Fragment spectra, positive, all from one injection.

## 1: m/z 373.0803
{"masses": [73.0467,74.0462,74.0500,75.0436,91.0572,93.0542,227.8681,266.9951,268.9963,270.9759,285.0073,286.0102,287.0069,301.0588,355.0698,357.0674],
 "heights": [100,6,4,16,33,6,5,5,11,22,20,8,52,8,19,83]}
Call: Likely siloxane background ion. The spectrum may be mixed. RT 82 s. CE 40.

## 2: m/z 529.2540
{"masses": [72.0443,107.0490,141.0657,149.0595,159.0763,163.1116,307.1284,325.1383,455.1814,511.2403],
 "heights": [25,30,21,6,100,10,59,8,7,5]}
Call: C28H37N2O8+; most likely C28H36N2O8 as [M+H]+. No structure assigned. RT 81 s. CE 40.
Fragment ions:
  455.1814: C24H27N2O7+ (C4H10O lost)
  325.1383: C15H21N2O6+
  307.1284: C15H19N2O5+
  163.1116: C11H15O+
  159.0763: C6H11N2O3+
  149.0595: C9H9O2+
  141.0657: C6H9N2O2+
  107.0490: C7H7O+
  72.0443: C3H6NO+
Ranked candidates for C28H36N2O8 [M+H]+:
  CC(C)(C)c1cc(CCC(=O)OCCNC(=O)C(=O)NCCOC(=O)CCc2ccc(O)cc2)ccc1O (in silico) (0.19)
  not listed (0.81)

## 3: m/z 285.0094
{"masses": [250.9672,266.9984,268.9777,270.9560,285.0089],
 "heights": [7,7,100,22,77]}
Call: Likely inorganic or metal-containing ion. RT 82 s. CE 40.

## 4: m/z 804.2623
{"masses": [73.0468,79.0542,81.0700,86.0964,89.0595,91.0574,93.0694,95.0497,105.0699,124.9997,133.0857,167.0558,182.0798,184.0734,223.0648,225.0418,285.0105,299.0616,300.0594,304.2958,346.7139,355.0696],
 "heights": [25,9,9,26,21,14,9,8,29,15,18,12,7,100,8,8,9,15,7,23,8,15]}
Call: By mass alone: 167.0558 C6H7N4O2+, 133.0857 C6H13O3+, 105.0699 C8H9+, 93.0694 C7H9+, 89.0595 C4H9O2+, 86.0964 C5H12N+, 81.0700 C6H9+, 79.0542 C6H7+. Possible markers: 133.0857 (polyethylene glycol unit), 89.0595 (polyethylene glycol unit). RT 82 s. CE 40.

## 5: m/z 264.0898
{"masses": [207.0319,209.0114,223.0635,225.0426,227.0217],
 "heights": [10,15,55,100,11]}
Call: Likely siloxane background ion. RT 83 s. CE 40.

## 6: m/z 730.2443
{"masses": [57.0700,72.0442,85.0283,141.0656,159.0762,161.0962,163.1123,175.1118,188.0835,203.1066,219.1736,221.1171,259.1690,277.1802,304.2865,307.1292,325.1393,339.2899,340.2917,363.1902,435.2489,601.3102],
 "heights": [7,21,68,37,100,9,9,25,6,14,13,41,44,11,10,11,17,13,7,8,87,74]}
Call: By mass alone: 159.0762 C6H11N2O3+, 141.0656 C6H9N2O2+, 85.0283 C4H5O2+, 72.0442 C3H6NO+, 57.0700 C4H9+. RT 81 s. CE 40.

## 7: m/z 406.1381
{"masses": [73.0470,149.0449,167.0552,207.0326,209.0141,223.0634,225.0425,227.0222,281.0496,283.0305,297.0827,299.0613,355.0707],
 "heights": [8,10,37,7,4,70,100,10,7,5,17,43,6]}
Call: Likely siloxane background ion. RT 83 s. CE 40.

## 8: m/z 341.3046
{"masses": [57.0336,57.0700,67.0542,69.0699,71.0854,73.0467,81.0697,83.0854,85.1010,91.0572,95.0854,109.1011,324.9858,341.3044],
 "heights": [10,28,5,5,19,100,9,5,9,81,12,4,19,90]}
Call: The ion is C21H41O3+. May be an in-source fragment. Much of the strong signal is not assigned to this ion. RT 84 s. CE 40.

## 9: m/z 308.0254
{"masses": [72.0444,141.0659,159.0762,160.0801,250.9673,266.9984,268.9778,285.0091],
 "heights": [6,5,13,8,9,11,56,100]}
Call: Likely siloxane background ion. RT 83 s. CE 40.

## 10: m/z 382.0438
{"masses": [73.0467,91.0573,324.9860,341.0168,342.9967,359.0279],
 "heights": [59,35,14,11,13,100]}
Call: Likely siloxane background ion. RT 83 s. CE 40.

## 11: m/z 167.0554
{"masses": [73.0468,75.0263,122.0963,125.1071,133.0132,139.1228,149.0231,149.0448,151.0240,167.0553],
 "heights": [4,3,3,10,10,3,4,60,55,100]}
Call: Probably not a sample metabolite as such: magnesium adduct ion, MgC7H11O3+. RT 83 s. CE 40.

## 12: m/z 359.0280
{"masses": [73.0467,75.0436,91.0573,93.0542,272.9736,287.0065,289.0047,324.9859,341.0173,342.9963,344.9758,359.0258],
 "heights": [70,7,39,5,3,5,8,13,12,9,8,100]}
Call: Mass differences fit H2O to 341.0173. By mass alone: 93.0542 C3H9O3+, 75.0436 C3H7O2+. RT 82 s. CE 40.

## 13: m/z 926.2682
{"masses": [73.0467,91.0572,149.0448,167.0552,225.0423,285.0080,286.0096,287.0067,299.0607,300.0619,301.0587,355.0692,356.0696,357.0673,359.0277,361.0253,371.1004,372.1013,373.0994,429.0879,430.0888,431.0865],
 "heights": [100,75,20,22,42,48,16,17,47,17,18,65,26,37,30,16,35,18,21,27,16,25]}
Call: Likely siloxane background ion. RT 84 s. CE 40.

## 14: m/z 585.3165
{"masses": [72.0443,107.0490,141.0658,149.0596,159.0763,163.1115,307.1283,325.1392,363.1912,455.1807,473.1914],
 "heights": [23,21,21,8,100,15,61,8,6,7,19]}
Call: Likely CC(C)(C)c1cc(CCC(=O)OCCNC(=O)C(=O)NCCOC(=O)CCc2ccc(O)c(C(C)(C)C)c2)ccc1O (C32H44N2O8, [M+H]+). Class: Carboxylic acids and derivatives. RT 81 s. CE 40.
Fragment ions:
  473.1914: C24H29N2O8+ (C8H16 lost)
  455.1807: C24H27N2O7+ (C8H18O lost)
  363.1912: C19H27N2O5+ (*CCNC(=O)C(=O)NCCOC(=O)CCc1ccc(O)c(C(C)(C)C)c1)
  325.1392: C15H21N2O6+
  307.1283: C15H19N2O5+
  163.1115: C11H15O+ (*Cc1ccc(O)c(C(C)(C)C)c1)
  159.0763: C6H11N2O3+
  149.0596: C9H9O2+
  141.0658: C6H9N2O2+
  107.0490: C7H7O+ hydroxybenzyl
  72.0443: C3H6NO+
Ranked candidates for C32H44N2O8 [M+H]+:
  CC(C)(C)c1cc(CCC(=O)OCCNC(=O)C(=O)NCCOC(=O)CCc2ccc(O)c(C(C)(C)C)c2)ccc1O (0.71)
  not listed (0.29)

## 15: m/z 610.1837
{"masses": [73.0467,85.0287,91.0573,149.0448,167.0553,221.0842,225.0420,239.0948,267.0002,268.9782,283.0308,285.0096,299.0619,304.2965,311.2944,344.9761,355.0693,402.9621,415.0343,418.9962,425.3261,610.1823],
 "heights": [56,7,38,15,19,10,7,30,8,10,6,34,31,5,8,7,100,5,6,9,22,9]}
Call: Likely siloxane background ion. RT 83 s. CE 40.

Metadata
MS platform: Thermo Q Exactive HF-X Orbitrap
This injection: method: data-dependent MS/MS, positive mode; run type: pooled QC; material: Brain; chromatography: HILIC; SeQuant ZIC- pHILIC (150 x 2.1mm,5um)
Project: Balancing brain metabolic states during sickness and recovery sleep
